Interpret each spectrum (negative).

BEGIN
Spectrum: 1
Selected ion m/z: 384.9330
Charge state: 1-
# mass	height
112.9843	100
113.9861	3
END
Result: Reads as salt cluster ion (C6O6F9Na2-). A better scan would help confirm this. Elutes at 43 s. Energy setting: 28.

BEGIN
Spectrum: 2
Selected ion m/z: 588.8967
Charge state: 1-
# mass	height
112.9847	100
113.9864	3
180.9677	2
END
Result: Reads as inorganic or metal-containing ion. Elutes at 45 s. Energy setting: 45.

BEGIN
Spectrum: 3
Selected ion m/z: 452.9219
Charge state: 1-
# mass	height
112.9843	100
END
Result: Reads as salt cluster ion (C7H3O10F6Na4-). Elutes at 45 s. Energy setting: 34.

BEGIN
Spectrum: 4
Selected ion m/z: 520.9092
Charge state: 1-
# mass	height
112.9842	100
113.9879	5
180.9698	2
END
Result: Reads as salt cluster ion (C8O8F12Na3-). Elutes at 45 s. Energy setting: 39.

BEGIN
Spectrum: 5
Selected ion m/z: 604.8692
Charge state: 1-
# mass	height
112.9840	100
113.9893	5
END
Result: Reads as salt cluster ion (C9H9O18Na7K-). Elutes at 46 s. Energy setting: 46.

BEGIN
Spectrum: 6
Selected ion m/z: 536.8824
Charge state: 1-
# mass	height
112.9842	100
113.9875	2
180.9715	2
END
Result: Reads as salt cluster ion (C8H8O16Na6K-). Elutes at 49 s. Energy setting: 40.

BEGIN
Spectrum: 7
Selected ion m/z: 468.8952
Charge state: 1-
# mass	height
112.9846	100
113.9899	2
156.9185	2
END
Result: Reads as salt cluster ion (C7H3O10F6Na3K-). Elutes at 49 s. Energy setting: 35.

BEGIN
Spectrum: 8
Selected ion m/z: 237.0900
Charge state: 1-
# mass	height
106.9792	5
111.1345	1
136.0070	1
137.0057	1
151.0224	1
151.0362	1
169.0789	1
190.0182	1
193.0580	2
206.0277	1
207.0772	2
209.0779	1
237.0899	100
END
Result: Ion C8H17N2O4S-, likely [M-H]- of C8H18N2O4S; structure open. Elutes at 56 s. Energy setting: 16.5.

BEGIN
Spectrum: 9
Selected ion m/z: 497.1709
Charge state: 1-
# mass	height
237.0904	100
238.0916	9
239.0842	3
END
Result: Tentative composition C16H34N4NaO8S2-. Another ion of the same compound would help confirm this. Elutes at 57 s. Energy setting: 37.

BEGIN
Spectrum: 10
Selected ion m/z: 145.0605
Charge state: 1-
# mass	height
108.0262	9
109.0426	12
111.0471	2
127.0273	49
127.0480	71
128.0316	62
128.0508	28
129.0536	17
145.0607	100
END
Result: [M-H]- of C5H10N2O3; best candidate, uncertain: Glutamine, NC(=O)CCC(N)C(=O)O. Elutes at 60 s. Energy setting: 9.

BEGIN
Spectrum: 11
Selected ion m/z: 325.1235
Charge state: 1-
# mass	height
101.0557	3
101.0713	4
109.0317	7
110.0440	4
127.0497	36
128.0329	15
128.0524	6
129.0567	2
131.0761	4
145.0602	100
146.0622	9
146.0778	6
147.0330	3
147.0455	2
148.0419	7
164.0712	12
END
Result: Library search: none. Formula: undetermined. Precursor loses C6H12O6 to 145.0602. Elutes at 66 s. Energy setting: 24.

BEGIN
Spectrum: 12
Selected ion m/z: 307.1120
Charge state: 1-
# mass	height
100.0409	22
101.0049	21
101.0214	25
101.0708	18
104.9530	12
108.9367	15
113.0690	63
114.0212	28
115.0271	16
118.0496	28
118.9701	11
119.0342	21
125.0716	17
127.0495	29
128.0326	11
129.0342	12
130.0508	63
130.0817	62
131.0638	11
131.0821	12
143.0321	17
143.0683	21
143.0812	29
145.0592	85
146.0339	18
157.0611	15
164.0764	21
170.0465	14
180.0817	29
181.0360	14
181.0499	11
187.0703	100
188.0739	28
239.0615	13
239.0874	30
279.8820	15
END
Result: Tentative composition C11H19N2O8-. Elutes at 69 s. Energy setting: 22.1.

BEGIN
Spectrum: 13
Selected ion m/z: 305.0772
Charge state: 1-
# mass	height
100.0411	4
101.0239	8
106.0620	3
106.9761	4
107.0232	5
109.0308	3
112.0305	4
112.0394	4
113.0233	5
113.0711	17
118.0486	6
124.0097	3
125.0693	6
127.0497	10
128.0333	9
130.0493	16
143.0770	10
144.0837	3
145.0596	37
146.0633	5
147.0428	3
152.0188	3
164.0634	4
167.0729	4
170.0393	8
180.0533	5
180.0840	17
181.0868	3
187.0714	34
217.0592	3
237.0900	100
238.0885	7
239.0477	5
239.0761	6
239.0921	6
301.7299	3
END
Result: [M-H+HCOONa]- of C8H18N2O4S; best candidate, uncertain: 4-(2-Hydroxyethyl)-1-piperazineethanesulfonic acid, O=S(=O)(O)CCN1CCN(CCO)CC1. Another ion of the same compound would help confirm this. Elutes at 70 s. Energy setting: 22.
Peak assignments: 101.0239: C4H5O3-; 107.0232: C5H3N2O-; 113.0233: C5H5O3-; 113.0711: C5H9N2O-; 125.0693: C4H10N2NaO-; 127.0497: C5H7N2O2-; 128.0333: C5H6NO3-; 130.0493: C5H8NO3-; 187.0714: C7H11N2O4-; 237.0900: C8H17N2O4S- loss of CHNaO2

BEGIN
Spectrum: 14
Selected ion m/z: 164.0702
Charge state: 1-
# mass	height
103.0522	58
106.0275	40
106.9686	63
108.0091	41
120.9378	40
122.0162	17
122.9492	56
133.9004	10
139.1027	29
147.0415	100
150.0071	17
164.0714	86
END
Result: Ion formula C9H10NO2-; adduct and structure open. Some main peaks are unassigned, so the spectrum may be mixed. Elutes at 73 s. Energy setting: 11.

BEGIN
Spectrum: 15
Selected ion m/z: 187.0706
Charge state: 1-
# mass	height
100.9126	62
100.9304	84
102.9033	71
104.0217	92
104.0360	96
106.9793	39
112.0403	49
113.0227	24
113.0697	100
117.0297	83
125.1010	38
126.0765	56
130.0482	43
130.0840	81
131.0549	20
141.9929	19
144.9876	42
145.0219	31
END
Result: Tentative composition C7H11N2O4-. A better scan would help confirm this. Some main peaks are unassigned, so the spectrum may be mixed. Elutes at 74 s. Energy setting: 12.5.

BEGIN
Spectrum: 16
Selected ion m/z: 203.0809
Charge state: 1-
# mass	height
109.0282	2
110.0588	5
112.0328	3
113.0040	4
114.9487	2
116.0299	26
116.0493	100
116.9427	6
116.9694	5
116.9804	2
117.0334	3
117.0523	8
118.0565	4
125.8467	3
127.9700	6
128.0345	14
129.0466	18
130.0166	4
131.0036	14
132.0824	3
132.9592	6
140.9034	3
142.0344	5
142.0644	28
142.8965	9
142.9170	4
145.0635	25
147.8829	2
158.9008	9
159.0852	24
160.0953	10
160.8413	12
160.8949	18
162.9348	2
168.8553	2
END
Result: Ion formula C11H11N2O2-; adduct and structure open. Elutes at 78 s. Energy setting: 14.

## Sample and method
Source: Homo sapiens
Mass spectrometer: Agilent 6550 QTOF
Study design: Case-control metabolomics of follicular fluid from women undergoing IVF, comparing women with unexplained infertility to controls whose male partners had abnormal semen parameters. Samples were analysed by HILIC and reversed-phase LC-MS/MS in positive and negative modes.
Material: follicular fluid
Method: HILIC negative mode
Sample metadata: fertility status: Control; sample source: Follicular fluid
Dataset: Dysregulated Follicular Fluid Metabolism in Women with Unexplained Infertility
